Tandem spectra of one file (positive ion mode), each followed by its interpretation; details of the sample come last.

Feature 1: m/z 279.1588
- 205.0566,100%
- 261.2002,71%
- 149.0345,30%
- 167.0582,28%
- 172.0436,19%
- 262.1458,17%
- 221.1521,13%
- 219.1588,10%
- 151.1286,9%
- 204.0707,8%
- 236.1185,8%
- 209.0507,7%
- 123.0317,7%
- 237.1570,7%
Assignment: Tentative composition C16H23O4+. Some main peaks are unassigned, so the spectrum may be mixed. RT = 89.7 min

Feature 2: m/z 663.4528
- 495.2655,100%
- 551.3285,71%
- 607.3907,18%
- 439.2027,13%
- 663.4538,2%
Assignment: [M+H]+ of C42H63O4P; best candidate, uncertain: Tris(2,4-di-tert-butylphenyl)phosphate, CC(C)(C)c1ccc(OP(=O)(Oc2ccc(C(C)(C)C)cc2C(C)(C)C)Oc2ccc(C(C)(C)C)cc2C(C)(C)C)c(C(C)(C)C)c1. Likely class: Organic phosphoric acids and derivatives. RT = 89.7 min.
Annotated peaks: 439.2027 = C26H32O4P+; 495.2655 = C30H40O4P+ (loss of C12H24); 551.3285 = C34H48O4P+ (loss of C8H16); 607.3907 = C38H56O4P+ (loss of C4H8); 663.4538 = C42H64O4P+ (precursor)
Chance of each structure for C42H63O4P [M+H]+: Tris(2,4-di-tert-butylphenyl)phosphate, CC(C)(C)c1ccc(OP(=O)(Oc2ccc(C(C)(C)C)cc2C(C)(C)C)Oc2ccc(C(C)(C)C)cc2C(C)(C)C)c(C(C)(C)C)c1 (0.54); tris(3,5-ditert-butylphenyl) phosphate, CC(C)(C)c1cc(OP(=O)(Oc2cc(C(C)(C)C)cc(C(C)(C)C)c2)Oc2cc(C(C)(C)C)cc(C(C)(C)C)c2)cc(C(C)(C)C)c1 (0.04); something else (0.42)

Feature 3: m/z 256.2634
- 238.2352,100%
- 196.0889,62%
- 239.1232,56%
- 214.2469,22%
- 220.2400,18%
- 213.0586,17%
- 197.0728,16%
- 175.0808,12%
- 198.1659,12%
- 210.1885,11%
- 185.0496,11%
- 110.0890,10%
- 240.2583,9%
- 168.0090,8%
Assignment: Tentative composition C16H34NO+. A better scan would help confirm this. RT = 89.9 min

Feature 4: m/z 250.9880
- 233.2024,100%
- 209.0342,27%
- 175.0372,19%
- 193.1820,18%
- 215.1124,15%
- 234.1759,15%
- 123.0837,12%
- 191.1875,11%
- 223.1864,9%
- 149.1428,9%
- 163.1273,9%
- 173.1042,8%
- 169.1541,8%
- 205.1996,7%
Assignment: Likely inorganic or metal-containing ion. A better scan would help confirm this. RT = 89.4 min

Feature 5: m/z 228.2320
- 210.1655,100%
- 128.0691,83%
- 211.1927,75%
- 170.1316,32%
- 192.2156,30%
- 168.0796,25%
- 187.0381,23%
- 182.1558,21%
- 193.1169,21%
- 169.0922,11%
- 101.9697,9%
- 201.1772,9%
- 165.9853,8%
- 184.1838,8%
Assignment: Tentative composition C14H30NO+. Some main peaks are unassigned, so the spectrum may be mixed. RT = 89.4 min

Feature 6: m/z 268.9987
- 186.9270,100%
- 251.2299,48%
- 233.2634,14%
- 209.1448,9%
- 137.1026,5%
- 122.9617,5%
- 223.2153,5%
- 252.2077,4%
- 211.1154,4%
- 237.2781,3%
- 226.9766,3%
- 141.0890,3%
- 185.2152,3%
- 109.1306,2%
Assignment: Reads as salt cluster ion (C6H9O6Na4+). A better scan would help confirm this. RT = 89.3 min

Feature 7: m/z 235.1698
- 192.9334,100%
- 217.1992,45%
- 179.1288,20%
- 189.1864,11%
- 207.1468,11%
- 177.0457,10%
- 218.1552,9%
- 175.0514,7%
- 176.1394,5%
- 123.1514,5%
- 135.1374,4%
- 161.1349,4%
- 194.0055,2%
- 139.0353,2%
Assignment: Tentative composition C15H23O2+. A better scan would help confirm this. Some main peaks are unassigned, so the spectrum may be mixed. RT = 89.6 min

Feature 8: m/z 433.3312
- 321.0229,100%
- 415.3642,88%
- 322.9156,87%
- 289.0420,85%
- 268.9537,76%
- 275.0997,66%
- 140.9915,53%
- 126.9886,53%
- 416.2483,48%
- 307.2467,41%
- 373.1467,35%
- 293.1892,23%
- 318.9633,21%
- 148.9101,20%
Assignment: Tentative composition C27H45O4+. A better scan would help confirm this. Some main peaks are unassigned, so the spectrum may be mixed. RT = 90.0 min

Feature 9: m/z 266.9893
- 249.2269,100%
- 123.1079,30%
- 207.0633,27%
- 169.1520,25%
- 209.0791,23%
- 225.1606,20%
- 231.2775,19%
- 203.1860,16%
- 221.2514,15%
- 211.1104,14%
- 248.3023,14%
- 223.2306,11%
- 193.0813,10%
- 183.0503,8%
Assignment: Likely inorganic or metal-containing ion. A better scan would help confirm this. RT = 89.1 min

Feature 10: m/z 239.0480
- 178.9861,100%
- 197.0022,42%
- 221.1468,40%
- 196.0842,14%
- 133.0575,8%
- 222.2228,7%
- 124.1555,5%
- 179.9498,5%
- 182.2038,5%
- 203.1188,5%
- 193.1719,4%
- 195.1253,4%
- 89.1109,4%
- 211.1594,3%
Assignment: Likely inorganic or metal-containing ion. A better scan would help confirm this. RT = 89.3 min

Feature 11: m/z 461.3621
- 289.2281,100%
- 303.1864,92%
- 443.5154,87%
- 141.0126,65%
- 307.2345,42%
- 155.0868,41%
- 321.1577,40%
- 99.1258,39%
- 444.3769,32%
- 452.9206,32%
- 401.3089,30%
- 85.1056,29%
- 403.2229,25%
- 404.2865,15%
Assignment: Tentative composition C29H49O4+. A better scan would help confirm this. Some main peaks are unassigned, so the spectrum may be mixed. RT = 89.2 min

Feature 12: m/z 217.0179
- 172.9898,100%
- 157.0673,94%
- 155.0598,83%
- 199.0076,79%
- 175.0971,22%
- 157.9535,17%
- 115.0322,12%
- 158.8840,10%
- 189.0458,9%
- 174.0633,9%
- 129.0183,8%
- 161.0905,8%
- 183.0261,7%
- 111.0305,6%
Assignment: Losses from the precursor: H2O to 199.0076. Low-mass fragments fit 129.0183 C5H5O4+. No confident formula. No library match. RT = 89.1 min

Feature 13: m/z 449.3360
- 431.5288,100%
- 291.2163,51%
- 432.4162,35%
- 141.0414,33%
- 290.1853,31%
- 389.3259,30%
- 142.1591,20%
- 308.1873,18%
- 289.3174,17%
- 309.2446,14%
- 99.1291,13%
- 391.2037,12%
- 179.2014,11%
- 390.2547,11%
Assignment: Tentative composition C26H45N2O4+. A better scan would help confirm this. RT = 89.5 min

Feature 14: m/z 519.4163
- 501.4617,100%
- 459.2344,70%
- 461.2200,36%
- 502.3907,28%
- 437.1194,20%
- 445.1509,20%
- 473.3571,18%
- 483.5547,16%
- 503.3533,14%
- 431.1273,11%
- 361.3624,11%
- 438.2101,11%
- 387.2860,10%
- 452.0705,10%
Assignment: Tentative composition C31H55N2O4+. A better scan would help confirm this. RT = 89.9 min

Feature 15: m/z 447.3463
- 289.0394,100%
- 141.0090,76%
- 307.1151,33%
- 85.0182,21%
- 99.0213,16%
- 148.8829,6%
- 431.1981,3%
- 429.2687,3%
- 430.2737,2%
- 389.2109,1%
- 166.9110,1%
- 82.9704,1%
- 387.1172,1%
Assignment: Tentative composition C28H47O4+. A better scan would help confirm this. Some main peaks are unassigned, so the spectrum may be mixed. RT = 89.7 min

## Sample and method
Source: Homo sapiens
Acquired on: LTQ Orbitrap Velos
Preparation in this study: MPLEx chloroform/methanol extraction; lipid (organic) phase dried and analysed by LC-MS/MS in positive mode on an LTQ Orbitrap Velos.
This injection: material: Calu-3 2B4 cells; treatment: MERS-CoV expressing RFP infection; time: 0 hours; method: lipidomics, positive mode
Project: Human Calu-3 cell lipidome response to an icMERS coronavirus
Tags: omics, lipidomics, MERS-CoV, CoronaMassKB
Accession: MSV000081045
